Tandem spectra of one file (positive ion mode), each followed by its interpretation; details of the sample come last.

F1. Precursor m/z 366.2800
- above 30% of base peak: 366.280 [C25H36NO+ precursor]
- below 10%: 101.071 351.256 [C24H33NO+•] 348.270 [C25H34N+ (loss of H2O)] 324.233 [C22H30NO+ (loss of C3H6)] 310.216 [C21H28NO+ (loss of C4H8)] 69.070 [C5H9+] 337.240 [C23H31NO+•] 83.086 [C6H11+] 281.178 [C19H23NO+•] 97.101 [C7H13+] 254.154 [C17H20NO+] 240.137 [C16H18NO+] 282.185 [C19H24NO+ (loss of C6H12)] 296.201 [C20H26NO+ (loss of C5H10)] 95.086 [C7H11+] 323.224 [C22H29NO+•] 268.170 [C18H22NO+ (loss of C7H14)] 295.193 [C20H25NO+•] 59.061 309.209 [C21H27NO+•] 81.070 [C6H9+] 241.145 [C16H19NO+•] 226.123 [C15H16NO+] 349.275 334.249 335.260 [C24H33N+•] 109.101 [C8H13+]
Assignment: C25H36NO+; most likely C25H35NO as [M+H]+. No structure assigned. Retention time: 3.9 min.

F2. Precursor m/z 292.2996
- above 30% of base peak: 292.300 [C20H38N+ precursor]
- below 10%: 105.070 [C8H9+] 95.086 [C7H11+] 109.101 [C8H13+] 81.070 [C6H9+] 119.086 [C9H11+] 123.117 [C9H15+] 251.146 69.070 [C5H9+] 83.086 [C6H11+] 277.147 274.157 137.133 [C10H17+] 135.117 [C10H15+] 67.055 [C5H7+] 97.101 [C7H13+] 149.133 [C11H17+] 107.086 [C8H11+] 121.101 [C9H13+] 133.101 [C10H13+] 145.102 264.140 278.128 74.097 [C4H12N+] 163.148 [C12H19+] 273.147 151.148 [C11H19+] 131.086
Assignment: C20H38N+; most likely C20H37N as [M+H]+. No structure assigned. Retention time: 3.9 min.

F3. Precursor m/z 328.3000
- above 30% of base peak: 328.301 [C23H38N+ precursor]
- below 10%: 171.117 [C13H15+] 185.133 [C14H17+] 157.101 [C12H13+] 69.070 [C5H9+] 199.148 [C15H19+] 213.164 [C16H21+] 83.086 [C6H11+] 255.211 [C19H27+ (loss of C4H11N)] 227.180 [C17H23+] 74.097 [C4H12N+] 159.117 [C12H15+] 95.086 [C7H11+] 241.195 [C18H25+ (loss of C5H13N)] 145.101 [C11H13+] 109.101 [C8H13+] 143.086 [C11H11+] 310.154 81.070 [C6H9+] 131.086 [C10H11+] 119.086 [C9H11+] 173.133 [C13H17+] 97.101 [C7H13+] 310.216 123.117 [C9H15+] 57.070 [C4H9+] 55.055 [C4H7+] 187.148 [C14H19+]
Assignment: Ion formula probably C23H38N+. Retention time: 4.0 min.
Structure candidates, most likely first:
- CC(C)NCC1(C)CCCC2(C)c3ccc(C(C)C)cc3CCC12 as [M+H]+ (0.15)
- CC(C)c1ccc2c(c1)CCC1C(C)(C[N+](C)(C)C)CCCC21C as [M]+ (0.12)
- not listed (0.73)

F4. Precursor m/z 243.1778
- above 30% of base peak: 243.178 [C14H27OS+ precursor]
- 10-30%: 95.086 [C7H11+] 109.101 [C8H13+] 81.070 [C6H9+] 97.101 [C7H13+]
- below 10%: 123.117 [C9H15+] 69.070 [C5H9+] 83.086 [C6H11+] 77.006 [C2H5OS+] 111.117 [C8H15+] 137.133 [C10H17+] 67.055 [C5H7+] 55.055 [C4H7+] 62.990 [CH3OS+] 91.021 [C3H7OS+] 193.195 [C14H25+ (loss of H2OS)] 119.053 [C5H11OS+] 133.068 [C6H13OS+] 57.070 [C4H9+] 105.037 [C4H9OS+] 147.084 [C7H15OS+ (loss of C7H12)] 71.086 [C5H11+] 121.101 [C9H13+] 151.148 [C11H19+ (loss of C3H8OS)] 135.117 [C10H15+] 115.058 [C6H11S+] 85.101 [C6H13+] 107.086 [C8H11+]
Assignment: Ion formula probably C14H27OS+. A better scan would help confirm this. Retention time: 4.0 min.

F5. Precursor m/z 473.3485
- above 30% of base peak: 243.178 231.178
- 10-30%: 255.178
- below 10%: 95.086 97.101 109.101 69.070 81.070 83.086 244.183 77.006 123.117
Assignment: Low-mass fragments fit 109.101 C8H13+, 97.101 C7H13+, 95.086 C7H11+, 83.086 C6H11+, 81.070 C6H9+, 69.070 C5H9+. Retention time: 4.0 min.

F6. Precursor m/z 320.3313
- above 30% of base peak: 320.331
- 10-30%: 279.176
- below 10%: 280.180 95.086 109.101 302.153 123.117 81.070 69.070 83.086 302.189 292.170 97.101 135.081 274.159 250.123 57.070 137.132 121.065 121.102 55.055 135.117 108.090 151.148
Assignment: Low-mass fragments fit 137.132 C10H17+, 123.117 C9H15+, 109.101 C8H13+, 97.101 C7H13+, 95.086 C7H11+, 83.086 C6H11+, 81.070 C6H9+, 69.070 C5H9+, 57.070 C4H9+. Retention time: 4.1 min.

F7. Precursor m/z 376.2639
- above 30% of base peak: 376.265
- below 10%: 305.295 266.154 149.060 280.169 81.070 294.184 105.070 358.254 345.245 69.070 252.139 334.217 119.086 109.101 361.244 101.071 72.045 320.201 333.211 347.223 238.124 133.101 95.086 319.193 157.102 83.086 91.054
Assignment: Precursor loses H2O to 358.254, C3H6 to 334.217, C4H8 to 320.201. Low-mass fragments fit 157.102 C12H13+, 133.101 C10H13+, 119.086 C9H11+, 109.101 C8H13+, 105.070 C8H9+, 101.071 C4H9N2O+, 95.086 C7H11+, 91.054 C7H7+, 83.086 C6H11+, 81.070 C6H9+, 72.045 C3H6NO+, 69.070 C5H9+. Retention time: 4.1 min.

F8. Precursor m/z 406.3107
- above 30% of base peak: 406.312 [C28H40NO+ precursor]
- below 10%: 377.272 [C26H35NO+•] 391.288 [C27H37NO+•] 95.086 [C7H11+] 69.070 [C5H9+] 81.070 [C6H9+] 109.101 [C8H13+] 83.086 [C6H11+] 363.256 [C25H33NO+•] 364.266 97.101 [C7H13+] 388.259 349.241 [C24H31NO+•] 389.218 350.249 [C24H32NO+ (loss of C4H8)] 111.117 [C8H15+] 388.302 [C28H38N+ (loss of H2O)] 123.117 [C9H15+] 378.276 175.116 322.214 135.117 [C10H15+] 335.226 [C23H29NO+•] 321.209 [C22H27NO+•] 67.055 [C5H7+] 57.071 [C4H9+] 107.086 [C8H11+] 336.233 [C23H30NO+ (loss of C5H10)]
Assignment: Ion formula probably C28H40NO+. Retention time: 4.1 min.

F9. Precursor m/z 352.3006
- above 30% of base peak: 352.301 [C25H38N+ precursor]
- below 10%: 225.164 [C17H21+] 239.179 [C18H23+] 279.211 [C21H27+ (loss of C4H11N)] 95.086 [C7H11+] 335.274 [C25H35+ (loss of NH3)] 211.148 [C16H19+] 171.117 [C13H15+] 109.101 [C8H13+] 157.102 [C12H13+] 81.070 [C6H9+] 334.216 253.195 [C19H25+ (loss of C6H13N)] 143.086 [C11H11+] 265.195 [C20H25+ (loss of C5H13N)] 69.070 [C5H9+] 197.133 [C15H17+] 185.133 [C14H17+] 335.170 123.117 [C9H15+] 183.117 [C14H15+] 97.101 [C7H13+] 251.179 [C19H23+] 155.085 [C12H11+] 83.086 [C6H11+] 169.102 [C13H13+] 334.153 311.144
Assignment: Ion formula probably C25H38N+. Retention time: 4.1 min.

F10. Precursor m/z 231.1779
- above 30% of base peak: 231.178 [C13H27OS+ precursor]
- 10-30%: 69.070 [C5H9+] 77.006 [C2H5OS+] 83.086 [C6H11+] 97.101 [C7H13+]
- below 10%: 57.070 [C4H9+] 62.990 [CH3OS+] 55.055 [C4H7+] 111.117 [C8H15+] 71.086 [C5H11+] 85.101 [C6H13+] 87.026 [C4H7S+] 95.086 [C7H11+] 81.070 [C6H9+] 91.021 [C3H7OS+] 67.055 [C5H7+] 101.042 [C5H9S+] 109.101 [C8H13+] 175.116 [C9H19OS+ (loss of C4H8)] 58.995 [C2H3S+] 105.037 [C4H9OS+] 189.131 [C10H21OS+ (loss of C3H6)] 115.058 [C6H11S+] 125.132 [C9H17+] 119.053 [C5H11OS+] 73.011 [C3H5S+] 65.006 [CH5OS+]
Assignment: C13H27OS+; most likely C13H26OS as [M+H]+. No structure assigned. Retention time: 4.2 min.
Structure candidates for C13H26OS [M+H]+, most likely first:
- 1-sulfinyltridecane, CCCCCCCCCCCCC=S=O (0.11)
- not listed (0.89)

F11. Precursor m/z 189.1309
- above 30% of base peak: 189.131 [C10H21OS+ precursor] 83.086 [C6H11+]
- 10-30%: 69.070 [C5H9+] 77.006 [C2H5OS+] 97.101 [C7H13+ (loss of C3H8OS)] 55.055 [C4H7+] 57.070 [C4H9+]
- below 10%: 62.990 [CH3OS+] 81.070 [C6H9+] 71.086 [C5H11+] 91.021 [C3H7OS+ (loss of C7H14)] 95.086 [C7H11+ (loss of C3H10OS)] 105.037 [C4H9OS+ (loss of C6H12)] 133.101 111.117 [C8H15+ (loss of C2H6OS)] 119.086 147.117 105.070 73.011 [C3H5S+] 87.026 [C4H7S+] 115.058 [C6H11S+ (loss of C4H10O)] 101.042 [C5H9S+ (loss of C5H12O)] 119.053 [C5H11OS+ (loss of C5H10)] 85.101 [C6H13+] 133.068 [C6H13OS+ (loss of C4H8)] 67.055 [C5H7+] 58.995 [C2H3S+] 93.070 [C7H9+ (loss of C3H12OS)]
Assignment: C10H21OS+; most likely C10H20OS as [M+H]+. No structure assigned. Retention time: 4.2 min.

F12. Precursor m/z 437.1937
- above 30% of base peak: 437.194 [C24H30NaO6+ precursor]
- below 10%: 303.120 [C15H20NaO5+] 101.071 418.308 419.255 59.061 95.086 [C7H11+] 109.102 [C8H13+] 57.071 [C4H9+] 83.086 [C6H11+] 322.217 308.199 [C18H28O4+•] 121.101 [C9H13+] 419.312 378.281 379.285 97.101 [C7H13+] 250.215 240.138 123.117 [C9H15+] 119.086 [C9H11+] 81.070 [C6H9+] 336.232 280.170 266.154 226.123 133.101 [C10H13+] 135.117 [C10H15+]
Assignment: Ion formula probably C24H30NaO6+. Retention time: 4.2 min.

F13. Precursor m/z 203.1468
- above 30% of base peak: 203.147 [C11H23OS+ precursor]
- 10-30%: 69.070 [C5H9+] 83.086 [C6H11+] 97.101 [C7H13+] 77.006 [C2H5OS+] 55.055 [C4H7+]
- below 10%: 71.086 [C5H11+] 95.086 [C7H11+] 57.070 [C4H9+] 62.990 [CH3OS+] 91.021 [C3H7OS+] 109.101 [C8H13+ (loss of C3H10OS)] 111.117 [C8H15+ (loss of C3H8OS)] 81.070 [C6H9+] 147.117 85.101 [C6H13+] 56.965 105.037 [C4H9OS+ (loss of C7H14)] 133.101 119.086 101.042 [C5H9S+] 115.058 [C6H11S+ (loss of C5H12O)] 107.086 [C8H11+ (loss of C3H12OS)] 178.095 169.090 73.011 [C3H5S+] 175.099 161.098
Assignment: C11H23OS+; most likely C11H22OS as [M+H]+. No structure assigned. Retention time: 4.2 min.

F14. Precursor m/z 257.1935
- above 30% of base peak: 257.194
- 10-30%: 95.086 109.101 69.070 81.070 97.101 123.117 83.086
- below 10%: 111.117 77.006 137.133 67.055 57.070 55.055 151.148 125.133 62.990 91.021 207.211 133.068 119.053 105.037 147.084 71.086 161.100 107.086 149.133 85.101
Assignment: Ranked ion formulas (unconfirmed): C15H29OS+ 0.78. If C15H29OS+: fragment formulas: 207.211 C15H27+, 161.100 C8H17OS+, 151.148 C11H19+, 149.133 C11H17+, 147.084 C7H15OS+, 137.133 C10H17+, 133.068 C6H13OS+, 125.133 C9H17+, 123.117 C9H15+, 119.053 C5H11OS+, 111.117 C8H15+, 109.101 C8H13+, 107.086 C8H11+, 105.037 C4H9OS+, 97.101 C7H13+, 95.086 C7H11+, 91.021 C3H7OS+, 85.101 C6H13+, 83.086 C6H11+, 81.070 C6H9+, 77.006 C2H5OS+, 71.086 C5H11+, 69.070 C5H9+, 67.055 C5H7+, 62.990 CH3OS+, 57.070 C4H9+, 55.055 C4H7+. Retention time: 4.3 min.

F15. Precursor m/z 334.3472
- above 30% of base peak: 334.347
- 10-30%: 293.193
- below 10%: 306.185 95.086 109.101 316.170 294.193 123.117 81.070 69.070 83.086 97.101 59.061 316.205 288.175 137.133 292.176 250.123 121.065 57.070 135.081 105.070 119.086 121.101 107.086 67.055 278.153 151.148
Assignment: Low-mass fragments fit 151.148 C11H19+, 137.133 C10H17+, 123.117 C9H15+, 121.101 C9H13+, 119.086 C9H11+, 109.101 C8H13+, 107.086 C8H11+, 105.070 C8H9+, 97.101 C7H13+, 95.086 C7H11+, 83.086 C6H11+, 81.070 C6H9+, 69.070 C5H9+, 67.055 C5H7+, 59.061 C2H7N2+, 57.070 C4H9+. Retention time: 4.3 min.

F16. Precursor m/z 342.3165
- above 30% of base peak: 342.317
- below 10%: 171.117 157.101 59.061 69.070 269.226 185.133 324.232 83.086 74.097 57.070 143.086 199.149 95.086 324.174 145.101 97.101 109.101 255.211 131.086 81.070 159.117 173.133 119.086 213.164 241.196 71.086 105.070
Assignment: Low-mass fragments fit 173.133 C13H17+, 171.117 C13H15+, 159.117 C12H15+, 157.101 C12H13+, 145.101 C11H13+, 143.086 C11H11+, 131.086 C10H11+, 119.086 C9H11+, 109.101 C8H13+, 105.070 C8H9+, 97.101 C7H13+, 95.086 C7H11+, 83.086 C6H11+, 81.070 C6H9+, 74.097 C4H12N+, 71.086 C5H11+, 69.070 C5H9+, 59.061 C2H7N2+, 57.070 C4H9+. Retention time: 4.3 min.

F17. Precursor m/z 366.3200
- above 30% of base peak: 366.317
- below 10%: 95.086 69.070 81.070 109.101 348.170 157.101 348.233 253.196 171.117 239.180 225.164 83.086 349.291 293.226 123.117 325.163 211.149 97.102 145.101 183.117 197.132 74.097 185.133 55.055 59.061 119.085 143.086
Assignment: Low-mass fragments fit 157.101 C12H13+, 145.101 C11H13+, 143.086 C11H11+, 123.117 C9H15+, 119.085 C9H11+, 109.101 C8H13+, 97.102 C7H13+, 95.086 C7H11+, 83.086 C6H11+, 81.070 C6H9+, 74.097 C4H12N+, 69.070 C5H9+, 59.061 C2H7N2+, 55.055 C4H7+. Retention time: 4.3 min.

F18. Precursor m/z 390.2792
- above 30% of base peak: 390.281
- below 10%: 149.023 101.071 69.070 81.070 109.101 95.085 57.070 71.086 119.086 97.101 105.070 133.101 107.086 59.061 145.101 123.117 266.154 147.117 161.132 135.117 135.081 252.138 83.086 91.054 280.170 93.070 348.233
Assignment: Precursor loses C3H6 to 348.233. Low-mass fragments fit 161.132 C12H17+, 147.117 C11H15+, 145.101 C11H13+, 135.117 C10H15+, 135.081 C9H11O+, 133.101 C10H13+, 123.117 C9H15+, 119.086 C9H11+, 109.101 C8H13+, 107.086 C8H11+, 105.070 C8H9+, 101.071 C4H9N2O+, 97.101 C7H13+, 95.085 C7H11+, 93.070 C7H9+, 91.054 C7H7+, 83.086 C6H11+, 81.070 C6H9+, 71.086 C5H11+, 69.070 C5H9+, 59.061 C2H7N2+, 57.070 C4H9+. Retention time: 4.3 min.

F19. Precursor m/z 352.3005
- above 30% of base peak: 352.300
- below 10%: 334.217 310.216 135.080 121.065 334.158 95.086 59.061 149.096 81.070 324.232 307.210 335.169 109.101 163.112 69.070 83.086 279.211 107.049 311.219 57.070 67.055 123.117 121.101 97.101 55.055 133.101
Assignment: Low-mass fragments fit 133.101 C10H13+, 123.117 C9H15+, 121.101 C9H13+, 109.101 C8H13+, 97.101 C7H13+, 95.086 C7H11+, 83.086 C6H11+, 81.070 C6H9+, 69.070 C5H9+, 67.055 C5H7+, 59.061 C2H7N2+, 57.070 C4H9+, 55.055 C4H7+. Retention time: 4.3 min.

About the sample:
Source given for the study: environmental samples
Instrument: Q Exactive
Preparation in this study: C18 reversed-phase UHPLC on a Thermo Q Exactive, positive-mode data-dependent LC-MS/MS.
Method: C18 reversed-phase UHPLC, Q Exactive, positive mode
Data set: EMP 500 Metabolomics
